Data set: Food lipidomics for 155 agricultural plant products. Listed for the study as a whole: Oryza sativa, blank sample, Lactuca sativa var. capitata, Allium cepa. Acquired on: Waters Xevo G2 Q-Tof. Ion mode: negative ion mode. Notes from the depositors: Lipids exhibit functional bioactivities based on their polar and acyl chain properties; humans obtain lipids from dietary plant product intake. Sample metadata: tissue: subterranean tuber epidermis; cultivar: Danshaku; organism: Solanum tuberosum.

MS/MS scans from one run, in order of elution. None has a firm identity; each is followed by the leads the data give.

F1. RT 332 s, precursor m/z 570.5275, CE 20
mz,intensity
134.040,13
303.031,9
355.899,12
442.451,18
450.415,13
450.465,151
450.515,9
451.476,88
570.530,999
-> [M-H]- of C38H69NO2; probably N-[2-(4-hydroxyphenyl)ethyl]triacontanamide, CCCCCCCCCCCCCCCCCCCCCCCCCCCCCC(=O)NCCc1ccc(O)cc1 or a near isomer.
Peak assignments: 450.465 C30H60NO- loss of C8H8O; 570.530 C38H68NO2- precursor
Possible structures for C38H69NO2 [M-H]- (probability): N-[2-(4-hydroxyphenyl)ethyl]triacontanamide, CCCCCCCCCCCCCCCCCCCCCCCCCCCCCC(=O)NCCc1ccc(O)cc1: 0.50; CCCCCCCCCCCCCCCCCCCCCCCCCCCCCC(=O)NCCc1cccc(O)c1 (in silico): 0.04; something else: 0.46

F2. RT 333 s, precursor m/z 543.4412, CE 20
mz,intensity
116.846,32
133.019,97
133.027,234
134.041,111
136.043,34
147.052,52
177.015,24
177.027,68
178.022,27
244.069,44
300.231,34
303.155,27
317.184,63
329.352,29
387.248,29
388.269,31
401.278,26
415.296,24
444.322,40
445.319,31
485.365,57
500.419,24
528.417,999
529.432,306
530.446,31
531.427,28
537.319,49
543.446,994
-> Ion formula probably C35H59O4-.
Peak assignments: 485.365 C31H49O4- loss of C4H10; 529.432 C34H57O4- loss of CH2; 543.446 C35H59O4- precursor
Possible structures for C35H60O4 [M-H]- (probability): pentacosyl (E)-3-(4-hydroxy-3-methoxyphenyl)prop-2-enoate, CCCCCCCCCCCCCCCCCCCCCCCCCOC(=O)C=Cc1ccc(O)c(OC)c1: 0.34; something else: 0.66

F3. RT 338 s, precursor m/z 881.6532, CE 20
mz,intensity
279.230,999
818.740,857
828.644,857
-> Ion formula probably C54H89O9-.
